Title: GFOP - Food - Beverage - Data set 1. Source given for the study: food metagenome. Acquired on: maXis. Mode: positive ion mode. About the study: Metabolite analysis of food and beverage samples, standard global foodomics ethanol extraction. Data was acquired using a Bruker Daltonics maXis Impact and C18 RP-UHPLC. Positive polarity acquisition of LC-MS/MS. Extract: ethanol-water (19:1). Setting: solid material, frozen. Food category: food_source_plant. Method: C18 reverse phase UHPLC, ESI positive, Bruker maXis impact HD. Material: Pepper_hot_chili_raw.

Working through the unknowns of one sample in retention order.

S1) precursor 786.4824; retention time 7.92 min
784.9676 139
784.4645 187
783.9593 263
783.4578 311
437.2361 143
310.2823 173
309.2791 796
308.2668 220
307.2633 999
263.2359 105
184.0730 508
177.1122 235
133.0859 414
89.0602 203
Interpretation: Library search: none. No formula scored well. Small ions: 89.0602 C4H9O2+. Possible markers: 89.0602 (polyethylene glycol unit).

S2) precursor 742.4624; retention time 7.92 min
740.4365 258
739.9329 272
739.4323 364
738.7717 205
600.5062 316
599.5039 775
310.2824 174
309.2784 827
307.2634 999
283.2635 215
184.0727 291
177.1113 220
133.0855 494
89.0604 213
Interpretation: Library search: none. No formula scored well. Small ions: 89.0604 C4H9O2+. Possible markers: 89.0604 (polyethylene glycol unit).

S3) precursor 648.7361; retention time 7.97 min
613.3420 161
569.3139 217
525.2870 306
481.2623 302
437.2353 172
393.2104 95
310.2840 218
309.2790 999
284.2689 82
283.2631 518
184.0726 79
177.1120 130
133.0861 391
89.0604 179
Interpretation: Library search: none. No formula scored well. Small ions: 133.0861 C6H13O3+, 89.0604 C4H9O2+. Possible markers: 133.0861 (polyethylene glycol unit), 89.0604 (polyethylene glycol unit).

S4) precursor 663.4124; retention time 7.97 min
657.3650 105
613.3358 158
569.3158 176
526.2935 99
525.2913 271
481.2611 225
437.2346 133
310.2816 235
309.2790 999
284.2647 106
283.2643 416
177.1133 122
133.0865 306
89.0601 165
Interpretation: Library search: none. No formula scored well. Small ions: 133.0865 C6H13O3+, 89.0601 C4H9O2+. Possible markers: 133.0865 (polyethylene glycol unit), 89.0601 (polyethylene glycol unit).

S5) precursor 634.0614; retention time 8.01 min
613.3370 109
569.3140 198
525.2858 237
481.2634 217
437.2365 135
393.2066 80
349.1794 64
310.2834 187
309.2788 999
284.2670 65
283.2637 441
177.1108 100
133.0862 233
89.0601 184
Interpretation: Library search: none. No formula scored well. Small ions: 133.0862 C6H13O3+, 89.0601 C4H9O2+. Possible markers: 133.0862 (polyethylene glycol unit), 89.0601 (polyethylene glycol unit).

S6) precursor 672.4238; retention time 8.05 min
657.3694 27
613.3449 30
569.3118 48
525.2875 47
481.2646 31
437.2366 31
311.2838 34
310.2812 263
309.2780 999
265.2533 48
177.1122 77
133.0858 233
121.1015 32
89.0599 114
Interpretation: Probably PC 25:1;O, C33H64NO9P, as [M+Na]+. A better scan would help confirm this. Estimated probability 0.83.
Peak assignments: 265.2533 = C18H33O+

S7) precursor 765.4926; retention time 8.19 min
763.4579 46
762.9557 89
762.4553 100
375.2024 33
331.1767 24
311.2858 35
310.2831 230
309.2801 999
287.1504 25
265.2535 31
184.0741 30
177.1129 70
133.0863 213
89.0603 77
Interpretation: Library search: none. No formula scored well. Small ions: 133.0863 C6H13O3+, 89.0603 C4H9O2+. Possible markers: 133.0863 (polyethylene glycol unit).

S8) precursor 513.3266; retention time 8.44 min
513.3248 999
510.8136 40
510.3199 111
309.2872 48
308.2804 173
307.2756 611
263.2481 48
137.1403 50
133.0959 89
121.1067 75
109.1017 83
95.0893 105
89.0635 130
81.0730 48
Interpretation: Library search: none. No formula scored well. Small ions: 133.0959 C5H13N2O2+, 109.1017 C8H13+.

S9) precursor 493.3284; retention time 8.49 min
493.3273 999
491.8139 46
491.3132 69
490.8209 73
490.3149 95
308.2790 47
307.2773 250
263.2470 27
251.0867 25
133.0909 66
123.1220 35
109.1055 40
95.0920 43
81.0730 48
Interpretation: Best ion formula, uncertain: C25H50O7P+. A better scan would help confirm this.

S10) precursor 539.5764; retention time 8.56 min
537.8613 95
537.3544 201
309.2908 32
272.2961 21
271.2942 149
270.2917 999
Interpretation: Possibly a dimer of the ion at 270.2917. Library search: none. Candidate ion formulas, none certain: C36H75O2+ 0.10.

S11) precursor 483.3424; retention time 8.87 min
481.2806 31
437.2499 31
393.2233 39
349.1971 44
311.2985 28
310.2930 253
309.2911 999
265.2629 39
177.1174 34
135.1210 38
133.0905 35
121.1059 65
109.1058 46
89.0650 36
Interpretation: Best ion formula, uncertain: C26H47N2O6+. Estimated probability 0.66.
Peak assignments: 309.2911 = C19H37N2O+

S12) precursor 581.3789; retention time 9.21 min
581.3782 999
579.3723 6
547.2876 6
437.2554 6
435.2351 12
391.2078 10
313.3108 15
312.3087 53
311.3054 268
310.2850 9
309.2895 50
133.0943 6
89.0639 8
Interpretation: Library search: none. Candidate ion formulas, none certain: C31H53N2O8+ 0.10.

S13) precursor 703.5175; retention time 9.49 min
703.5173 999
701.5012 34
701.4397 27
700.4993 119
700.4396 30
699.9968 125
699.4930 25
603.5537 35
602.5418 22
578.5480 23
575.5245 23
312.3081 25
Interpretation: Best ion formula, uncertain: C39H74O8P+. What was isolated is the M+2 isotope of that ion.

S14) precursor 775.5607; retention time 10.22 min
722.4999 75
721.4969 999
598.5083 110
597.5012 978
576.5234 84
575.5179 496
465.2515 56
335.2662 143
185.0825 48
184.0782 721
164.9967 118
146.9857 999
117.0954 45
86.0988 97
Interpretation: Best ion formula, uncertain: C41H80N2O9P+.

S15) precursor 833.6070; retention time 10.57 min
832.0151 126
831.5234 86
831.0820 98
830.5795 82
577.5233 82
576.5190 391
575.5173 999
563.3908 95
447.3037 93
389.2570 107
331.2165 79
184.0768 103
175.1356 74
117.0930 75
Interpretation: Best ion formula, uncertain: C47H87NaO8P+. Another ion of the same compound would help confirm this. Estimated probability 0.63.

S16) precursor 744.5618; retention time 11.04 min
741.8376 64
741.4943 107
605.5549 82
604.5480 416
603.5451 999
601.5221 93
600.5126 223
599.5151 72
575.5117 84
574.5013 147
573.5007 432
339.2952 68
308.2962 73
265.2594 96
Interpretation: Best ion formula, uncertain: C41H78NO10+. This spectrum alone may not be enough to confirm it. Estimated probability 0.64.
Structure candidates for C41H77NO10 [M+H]+, most likely first: CCCCCCCCCCCCC(O)C(=O)NC(COC1OC(C(=O)O)C(O)C(O)C1O)C(O)CCCCCCCCCC1CC1CCCCCC: 0.26; other: 0.74
Peak assignments: 601.5221 = C39H69O4+; 600.5126 = C39H68O4+•; 308.2962 = C20H38NO+

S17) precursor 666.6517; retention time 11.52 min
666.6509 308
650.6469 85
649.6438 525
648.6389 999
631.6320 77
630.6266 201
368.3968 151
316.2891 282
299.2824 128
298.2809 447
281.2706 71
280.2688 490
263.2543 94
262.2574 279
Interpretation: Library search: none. No formula scored well. Mass differences fit H2O to 648.6389.
